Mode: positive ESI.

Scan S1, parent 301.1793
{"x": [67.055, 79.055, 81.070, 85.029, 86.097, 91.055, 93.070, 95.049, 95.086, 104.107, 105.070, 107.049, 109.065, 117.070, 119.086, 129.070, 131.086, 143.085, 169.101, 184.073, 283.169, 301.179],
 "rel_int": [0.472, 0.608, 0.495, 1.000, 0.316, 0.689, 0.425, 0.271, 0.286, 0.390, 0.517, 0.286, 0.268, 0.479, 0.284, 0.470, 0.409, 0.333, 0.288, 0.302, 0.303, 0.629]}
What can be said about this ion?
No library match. No formula scored well. Neutral losses: H2O to 283.169. Fragments with one fitting formula: 169.101 C13H13+, 143.085 C11H11+, 131.086 C10H11+, 129.070 C10H9+, 119.086 C9H11+, 117.070 C9H9+, 109.065 C7H9O+, 107.049 C7H7O+, 105.070 C8H9+, 104.107 C5H14NO+, 95.086 C7H11+, 95.049 C6H7O+, 93.070 C7H9+, 91.055 C7H7+, 86.097 C5H12N+, 85.029 C4H5O2+, 81.070 C6H9+, 79.055 C6H7+, 67.055 C5H7+. Often a marker: 104.107 (choline), 91.055 (benzyl or tropylium); isomers are possible. It comes off at 2.5 min.

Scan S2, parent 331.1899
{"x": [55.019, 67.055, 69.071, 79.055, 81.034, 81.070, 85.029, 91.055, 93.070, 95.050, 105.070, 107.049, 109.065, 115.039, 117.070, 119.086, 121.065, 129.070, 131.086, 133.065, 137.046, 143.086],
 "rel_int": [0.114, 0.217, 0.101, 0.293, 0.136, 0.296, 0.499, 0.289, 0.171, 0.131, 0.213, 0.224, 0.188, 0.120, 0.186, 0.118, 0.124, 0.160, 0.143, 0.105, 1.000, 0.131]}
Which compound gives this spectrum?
Ion formula C20H27O4+; adduct and structure open. Estimated probability 1.00. It comes off at 2.5 min.
Assigned peaks: 55.019 C3H3O+ | 67.055 C5H7+ | 69.071 C5H9+ | 79.055 C6H7+ | 81.034 C5H5O+ | 81.070 C6H9+ | 85.029 C4H5O2+ | 91.055 C7H7+ | 93.070 C7H9+ | 95.050 C6H7O+ | 105.070 C8H9+ | 107.049 C7H7O+ | 109.065 C7H9O+ | 115.039 C5H7O3+ | 117.070 C9H9+ | 119.086 C9H11+ | 121.065 C8H9O+ | 129.070 C10H9+ | 131.086 C10H11+ | 133.065 C9H9O+ | 143.086 C11H11+

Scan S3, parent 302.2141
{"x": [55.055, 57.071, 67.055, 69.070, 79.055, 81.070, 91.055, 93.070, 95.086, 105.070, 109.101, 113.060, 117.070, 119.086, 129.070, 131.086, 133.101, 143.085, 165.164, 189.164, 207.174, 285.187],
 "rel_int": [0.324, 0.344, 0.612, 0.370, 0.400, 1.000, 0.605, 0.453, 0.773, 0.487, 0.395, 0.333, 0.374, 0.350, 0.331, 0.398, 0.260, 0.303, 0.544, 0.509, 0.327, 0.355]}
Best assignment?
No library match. Candidate ion formulas, none certain: C16H32NO2S+ (96% of fragment height). The first would be C16H31NO2S as [M+H]+. Assuming C16H32NO2S+: peaks explained: 207.174 C14H23O+, 189.164 C14H21+, 165.164 C12H21+, 143.085 C11H11+, 133.101 C10H13+, 131.086 C10H11+, 129.070 C10H9+, 119.086 C9H11+, 117.070 C9H9+, 113.060 C6H9O2+, 109.101 C8H13+, 105.070 C8H9+, 95.086 C7H11+, 93.070 C7H9+, 91.055 C7H7+, 81.070 C6H9+, 79.055 C6H7+, 69.070 C5H9+, 67.055 C5H7+, 57.071 C4H9+, 55.055 C4H7+. It comes off at 2.7 min.

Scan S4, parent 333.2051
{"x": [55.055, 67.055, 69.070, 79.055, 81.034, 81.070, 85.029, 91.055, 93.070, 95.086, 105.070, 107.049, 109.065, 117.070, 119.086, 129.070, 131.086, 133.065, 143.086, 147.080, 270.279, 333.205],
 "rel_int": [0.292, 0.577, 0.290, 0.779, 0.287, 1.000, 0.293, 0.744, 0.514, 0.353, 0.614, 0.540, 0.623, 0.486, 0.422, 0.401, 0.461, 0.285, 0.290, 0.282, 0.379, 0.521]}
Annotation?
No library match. No formula scored well. Fragments with one fitting formula: 143.086 C11H11+, 131.086 C10H11+, 129.070 C10H9+, 119.086 C9H11+, 117.070 C9H9+, 109.065 C7H9O+, 107.049 C7H7O+, 105.070 C8H9+, 95.086 C7H11+, 93.070 C7H9+, 91.055 C7H7+, 85.029 C4H5O2+, 81.070 C6H9+, 81.034 C5H5O+, 79.055 C6H7+, 69.070 C5H9+, 67.055 C5H7+, 55.055 C4H7+. Often a marker: 91.055 (benzyl or tropylium); isomers are possible. It comes off at 2.7 min.

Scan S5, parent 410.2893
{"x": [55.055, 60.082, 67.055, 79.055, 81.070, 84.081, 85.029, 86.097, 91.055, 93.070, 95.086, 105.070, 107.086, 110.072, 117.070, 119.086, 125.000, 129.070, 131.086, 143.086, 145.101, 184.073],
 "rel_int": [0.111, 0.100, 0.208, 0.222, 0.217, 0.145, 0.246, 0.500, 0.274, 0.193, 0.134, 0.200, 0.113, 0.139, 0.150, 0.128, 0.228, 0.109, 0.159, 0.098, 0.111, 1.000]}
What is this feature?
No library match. No formula scored well. Fragments with one fitting formula: 145.101 C11H13+, 143.086 C11H11+, 131.086 C10H11+, 129.070 C10H9+, 119.086 C9H11+, 117.070 C9H9+, 110.072 C5H8N3+, 107.086 C8H11+, 105.070 C8H9+, 95.086 C7H11+, 93.070 C7H9+, 91.055 C7H7+, 86.097 C5H12N+, 85.029 C4H5O2+, 84.081 C5H10N+, 81.070 C6H9+, 79.055 C6H7+, 67.055 C5H7+, 60.082 C3H10N+, 55.055 C4H7+. Often a marker: 91.055 (benzyl or tropylium), 85.029 (the acylcarnitine marker); isomers are possible. It comes off at 2.7 min.

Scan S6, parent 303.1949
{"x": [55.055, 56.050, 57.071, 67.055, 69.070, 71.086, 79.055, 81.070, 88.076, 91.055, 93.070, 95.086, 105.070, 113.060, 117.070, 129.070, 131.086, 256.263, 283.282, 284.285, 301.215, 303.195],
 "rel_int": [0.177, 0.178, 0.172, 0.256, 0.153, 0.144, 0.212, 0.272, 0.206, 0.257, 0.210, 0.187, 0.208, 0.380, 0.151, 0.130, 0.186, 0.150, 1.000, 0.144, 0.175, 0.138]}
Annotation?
Ion formula C19H27O3+; adduct and structure open. Estimated probability 0.99. It comes off at 2.7 min.
Assigned peaks: 55.055 C4H7+ | 57.071 C4H9+ | 67.055 C5H7+ | 69.070 C5H9+ | 71.086 C5H11+ | 79.055 C6H7+ | 81.070 C6H9+ | 91.055 C7H7+ | 93.070 C7H9+ | 95.086 C7H11+ | 105.070 C8H9+ | 113.060 C6H9O2+ | 117.070 C9H9+ | 129.070 C10H9+ | 131.086 C10H11+ | 303.195 C19H27O3+ (precursor)

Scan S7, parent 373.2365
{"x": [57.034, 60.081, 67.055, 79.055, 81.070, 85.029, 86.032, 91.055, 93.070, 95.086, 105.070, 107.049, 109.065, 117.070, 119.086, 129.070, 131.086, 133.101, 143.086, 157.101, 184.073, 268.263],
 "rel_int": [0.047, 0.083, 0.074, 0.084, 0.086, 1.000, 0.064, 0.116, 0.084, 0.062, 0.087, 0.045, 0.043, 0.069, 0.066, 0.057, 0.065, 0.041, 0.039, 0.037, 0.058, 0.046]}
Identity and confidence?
Tentative composition C23H33O4+. Estimated probability 0.70. It comes off at 2.8 min.
Assigned peaks: 57.034 C3H5O+ | 67.055 C5H7+ | 79.055 C6H7+ | 81.070 C6H9+ | 85.029 C4H5O2+ | 91.055 C7H7+ | 93.070 C7H9+ | 95.086 C7H11+ | 105.070 C8H9+ | 107.049 C7H7O+ | 109.065 C7H9O+ | 117.070 C9H9+ | 119.086 C9H11+ | 129.070 C10H9+ | 131.086 C10H11+ | 133.101 C10H13+

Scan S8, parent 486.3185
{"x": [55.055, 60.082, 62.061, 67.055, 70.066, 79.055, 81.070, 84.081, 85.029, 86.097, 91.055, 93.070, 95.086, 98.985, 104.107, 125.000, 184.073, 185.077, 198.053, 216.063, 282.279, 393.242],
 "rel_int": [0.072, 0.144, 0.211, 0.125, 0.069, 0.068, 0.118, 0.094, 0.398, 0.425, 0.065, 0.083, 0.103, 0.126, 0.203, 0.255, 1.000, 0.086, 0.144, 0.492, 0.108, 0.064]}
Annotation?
Tentative composition C22H49NO8P+. Estimated probability 0.69. It comes off at 2.8 min.
Assigned peaks: 55.055 C4H7+ | 60.082 C3H10N+ | 62.061 C2H8NO+ | 67.055 C5H7+ | 70.066 C4H8N+ | 79.055 C6H7+ | 81.070 C6H9+ | 84.081 C5H10N+ | 85.029 C4H5O2+ | 86.097 C5H12N+ | 91.055 C7H7+ | 93.070 C7H9+ | 95.086 C7H11+ | 98.985 H4O4P+ | 104.107 C5H14NO+ | 125.000 C2H6O4P+ | 184.073 C5H15NO4P+ | 198.053 C5H13NO5P+ | 216.063 C5H15NO6P+ | 282.279 C18H36NO+ | 393.242 C19H38O6P+ (loss of C3H11NO2)

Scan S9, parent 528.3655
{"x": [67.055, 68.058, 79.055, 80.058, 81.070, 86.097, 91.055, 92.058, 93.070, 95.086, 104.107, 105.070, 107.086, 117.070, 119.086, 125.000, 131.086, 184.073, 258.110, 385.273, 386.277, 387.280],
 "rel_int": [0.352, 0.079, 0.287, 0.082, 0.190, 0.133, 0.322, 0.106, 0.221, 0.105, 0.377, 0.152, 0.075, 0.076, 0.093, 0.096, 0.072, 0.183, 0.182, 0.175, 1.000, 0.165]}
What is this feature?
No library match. No formula scored well. Fragments with one fitting formula: 131.086 C10H11+, 119.086 C9H11+, 117.070 C9H9+, 107.086 C8H11+, 105.070 C8H9+, 104.107 C5H14NO+, 95.086 C7H11+, 93.070 C7H9+, 91.055 C7H7+, 86.097 C5H12N+, 81.070 C6H9+, 79.055 C6H7+, 67.055 C5H7+. Often a marker: 104.107 (choline), 91.055 (benzyl or tropylium); isomers are possible. It comes off at 2.8 min.

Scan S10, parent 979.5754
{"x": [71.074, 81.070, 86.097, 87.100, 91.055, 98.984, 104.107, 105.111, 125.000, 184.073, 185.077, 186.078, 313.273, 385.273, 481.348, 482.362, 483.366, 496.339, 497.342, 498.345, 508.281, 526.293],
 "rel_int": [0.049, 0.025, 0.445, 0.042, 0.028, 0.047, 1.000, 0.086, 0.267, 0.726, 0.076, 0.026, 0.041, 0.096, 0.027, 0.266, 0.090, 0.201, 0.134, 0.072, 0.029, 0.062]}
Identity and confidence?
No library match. No formula scored well. Fragments with one fitting formula: 104.107 C5H14NO+, 86.097 C5H12N+. Often a marker: 104.107 (choline); isomers are possible. It comes off at 2.9 min.

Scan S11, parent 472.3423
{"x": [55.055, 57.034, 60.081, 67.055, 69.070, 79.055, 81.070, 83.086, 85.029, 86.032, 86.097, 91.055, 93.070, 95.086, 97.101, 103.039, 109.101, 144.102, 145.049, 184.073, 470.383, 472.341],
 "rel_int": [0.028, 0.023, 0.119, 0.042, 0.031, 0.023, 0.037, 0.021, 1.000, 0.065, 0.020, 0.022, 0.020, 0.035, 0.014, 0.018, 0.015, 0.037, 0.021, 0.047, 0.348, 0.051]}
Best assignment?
Tentative composition C29H46NO4+. The call may need more than this one scan. Estimated probability 0.64. It comes off at 2.9 min.
Assigned peaks: 60.081 C3H10N+ | 67.055 C5H7+ | 85.029 C4H5O2+ | 472.341 C29H46NO4+ (precursor)

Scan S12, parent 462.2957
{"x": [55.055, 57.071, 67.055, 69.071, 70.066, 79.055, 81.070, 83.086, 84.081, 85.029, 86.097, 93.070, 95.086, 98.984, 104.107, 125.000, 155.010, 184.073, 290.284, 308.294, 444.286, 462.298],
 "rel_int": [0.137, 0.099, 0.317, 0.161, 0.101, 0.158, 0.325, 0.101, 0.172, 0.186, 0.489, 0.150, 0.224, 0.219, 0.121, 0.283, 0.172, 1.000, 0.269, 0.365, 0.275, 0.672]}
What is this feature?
Tentative composition C23H45NO6P+. Another ion of the same compound would help confirm this. Estimated probability 0.85. It comes off at 2.9 min.
Assigned peaks: 55.055 C4H7+ | 57.071 C4H9+ | 67.055 C5H7+ | 69.071 C5H9+ | 70.066 C4H8N+ | 79.055 C6H7+ | 81.070 C6H9+ | 83.086 C6H11+ | 84.081 C5H10N+ | 85.029 C4H5O2+ | 86.097 C5H12N+ | 93.070 C7H9+ | 95.086 C7H11+ | 98.984 H4O4P+ | 104.107 C5H14NO+ | 125.000 C2H6O4P+ | 155.010 C3H8O5P+ | 184.073 C5H15NO4P+ | 308.294 C20H38NO+ | 462.298 C23H45NO6P+ (precursor)

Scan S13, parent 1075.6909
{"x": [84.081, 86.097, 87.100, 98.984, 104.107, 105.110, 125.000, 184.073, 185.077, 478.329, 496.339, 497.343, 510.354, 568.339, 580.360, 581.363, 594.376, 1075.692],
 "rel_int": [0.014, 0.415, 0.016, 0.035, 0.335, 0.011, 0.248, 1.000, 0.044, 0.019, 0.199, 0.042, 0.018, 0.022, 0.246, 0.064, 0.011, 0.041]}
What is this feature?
Likely the lipid LPC 18:1;O or its isomer PC O-18:1;O (C26H52NO8P, [2M+H]+). Another ion of the same compound would help confirm this. Estimated probability 0.72. It comes off at 2.9 min.
Assigned peaks: 86.097 C5H12N+ | 104.107 C5H14NO+ | 125.000 C2H6O4P+ | 184.073 C5H15NO4P+ | 1075.692 C52H105N2O16P2+ (precursor)

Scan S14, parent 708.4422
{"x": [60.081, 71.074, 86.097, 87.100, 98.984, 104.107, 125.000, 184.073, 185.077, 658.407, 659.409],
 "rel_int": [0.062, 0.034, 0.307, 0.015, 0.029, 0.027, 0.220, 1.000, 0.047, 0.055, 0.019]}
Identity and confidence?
Tentative composition C35H67NO11P+. It comes off at 2.9 min.
Assigned peaks: 60.081 C3H10N+ | 86.097 C5H12N+ | 125.000 C2H6O4P+ | 184.073 C5H15NO4P+ | 658.407 C34H61NO9P+ (loss of CH6O2)

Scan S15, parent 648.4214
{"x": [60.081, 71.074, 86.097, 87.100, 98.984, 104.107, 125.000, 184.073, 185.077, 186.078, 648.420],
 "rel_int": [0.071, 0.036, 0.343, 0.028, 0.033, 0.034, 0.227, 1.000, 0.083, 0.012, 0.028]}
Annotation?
Tentative composition C33H63NO9P+. It comes off at 3.0 min.
Assigned peaks: 60.081 C3H10N+ | 86.097 C5H12N+ | 125.000 C2H6O4P+ | 184.073 C5H15NO4P+ | 648.420 C33H63NO9P+ (precursor)

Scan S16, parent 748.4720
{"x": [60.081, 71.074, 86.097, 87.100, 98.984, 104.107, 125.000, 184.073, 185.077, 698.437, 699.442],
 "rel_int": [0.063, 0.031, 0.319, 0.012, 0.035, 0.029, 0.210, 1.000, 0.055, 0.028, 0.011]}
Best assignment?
A weak lead: PC 30:3;O3, C38H70NO11P, [M+H]+. Estimated probability 0.62. It comes off at 3.0 min.
Assigned peaks: 60.081 C3H10N+ | 86.097 C5H12N+ | 125.000 C2H6O4P+ | 184.073 C5H15NO4P+

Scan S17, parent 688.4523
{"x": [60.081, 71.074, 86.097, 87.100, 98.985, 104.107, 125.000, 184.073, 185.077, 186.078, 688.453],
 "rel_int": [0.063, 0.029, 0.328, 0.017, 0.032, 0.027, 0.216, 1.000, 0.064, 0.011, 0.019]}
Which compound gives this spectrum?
Tentative composition C36H67NO9P+. Likely class: Glycerophospholipids. Estimated probability 0.88. It comes off at 3.0 min.
Assigned peaks: 60.081 C3H10N+ | 86.097 C5H12N+ | 125.000 C2H6O4P+ | 184.073 C5H15NO4P+ | 688.453 C36H67NO9P+ (precursor)

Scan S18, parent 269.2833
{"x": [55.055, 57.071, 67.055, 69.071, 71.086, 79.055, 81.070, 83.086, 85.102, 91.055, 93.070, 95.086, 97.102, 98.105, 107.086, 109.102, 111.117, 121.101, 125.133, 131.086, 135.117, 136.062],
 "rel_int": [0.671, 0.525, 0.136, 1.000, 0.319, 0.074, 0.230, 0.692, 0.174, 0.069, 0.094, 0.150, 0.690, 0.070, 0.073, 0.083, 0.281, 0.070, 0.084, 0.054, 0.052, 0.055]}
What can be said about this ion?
A weak lead: FOH 18:1, C18H36O, [M+H]+. Estimated probability 0.62. It comes off at 3.1 min.
Assigned peaks: 55.055 C4H7+ | 57.071 C4H9+ | 67.055 C5H7+ | 69.071 C5H9+ | 71.086 C5H11+ | 81.070 C6H9+ | 83.086 C6H11+ | 85.102 C6H13+ | 95.086 C7H11+ | 97.102 C7H13+ | 109.102 C8H13+ | 111.117 C8H15+ | 125.133 C9H17+

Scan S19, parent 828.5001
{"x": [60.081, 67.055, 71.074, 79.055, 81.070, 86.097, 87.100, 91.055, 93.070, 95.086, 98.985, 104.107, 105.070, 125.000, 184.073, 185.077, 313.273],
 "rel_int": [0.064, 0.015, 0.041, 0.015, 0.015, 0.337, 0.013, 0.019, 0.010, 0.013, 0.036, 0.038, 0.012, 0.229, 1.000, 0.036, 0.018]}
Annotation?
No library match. No formula scored well. Fragments with one fitting formula: 86.097 C5H12N+, 60.081 C3H10N+. It comes off at 3.1 min.

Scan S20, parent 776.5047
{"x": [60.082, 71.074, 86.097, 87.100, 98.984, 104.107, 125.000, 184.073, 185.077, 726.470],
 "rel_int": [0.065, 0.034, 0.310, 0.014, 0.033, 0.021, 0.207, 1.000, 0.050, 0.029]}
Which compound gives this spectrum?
Tentative composition C40H75NO11P+. Likely class: Glycerophospholipids. Estimated probability 0.64. It comes off at 3.1 min.
Structure candidates for C40H74NO11P [M+H]+, most likely first: CCCCCCCCCCCCCC(=O)OCC(COP(=O)([O-])OCC[N+](C)(C)C)OC(=O)CC=CCC1C(O)CC(O)C1C=CC(O)CCCCC 0.07 | CCCCCCCCCCCCCC(=O)OC(COC(=O)CC=CCC1C(O)CC(O)C1C=CC(O)CCCCC)COP(=O)([O-])OCC[N+](C)(C)C 0.05 | something else 0.88
Assigned peaks: 60.082 C3H10N+ | 86.097 C5H12N+ | 125.000 C2H6O4P+ | 184.073 C5H15NO4P+

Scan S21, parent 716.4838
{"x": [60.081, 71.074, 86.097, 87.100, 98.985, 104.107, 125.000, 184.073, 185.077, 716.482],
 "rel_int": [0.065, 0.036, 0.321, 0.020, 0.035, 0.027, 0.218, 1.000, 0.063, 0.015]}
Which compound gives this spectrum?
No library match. No formula scored well. Fragments with one fitting formula: 86.097 C5H12N+, 60.081 C3H10N+. It comes off at 3.1 min.

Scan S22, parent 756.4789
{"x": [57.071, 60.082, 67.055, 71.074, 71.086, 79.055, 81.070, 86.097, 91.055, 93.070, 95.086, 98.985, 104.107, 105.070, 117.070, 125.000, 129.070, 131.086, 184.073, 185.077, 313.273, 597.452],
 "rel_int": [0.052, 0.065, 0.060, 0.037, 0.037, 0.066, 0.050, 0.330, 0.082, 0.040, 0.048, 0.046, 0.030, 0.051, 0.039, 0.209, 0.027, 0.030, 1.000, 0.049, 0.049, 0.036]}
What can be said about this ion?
Likely the lipid PS 34:4 (C40H70NO10P, [M+H]+). Estimated probability 0.73. It comes off at 3.2 min.
Assigned peaks: 57.071 C4H9+ | 60.082 C3H10N+ | 67.055 C5H7+ | 79.055 C6H7+ | 81.070 C6H9+ | 86.097 C5H12N+ | 91.055 C7H7+ | 95.086 C7H11+ | 98.985 H4O4P+ | 105.070 C8H9+ | 125.000 C2H6O4P+ | 184.073 C5H15NO4P+

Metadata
Organism: Mus musculus
Instrument: Q Exactive
Method: C8 column, positive mode, Q Exactive
Material: heart slices
Latitude and longitude as deposited: 35.19 N, 97.44 W
Extract: methanol-water (1:1)
Data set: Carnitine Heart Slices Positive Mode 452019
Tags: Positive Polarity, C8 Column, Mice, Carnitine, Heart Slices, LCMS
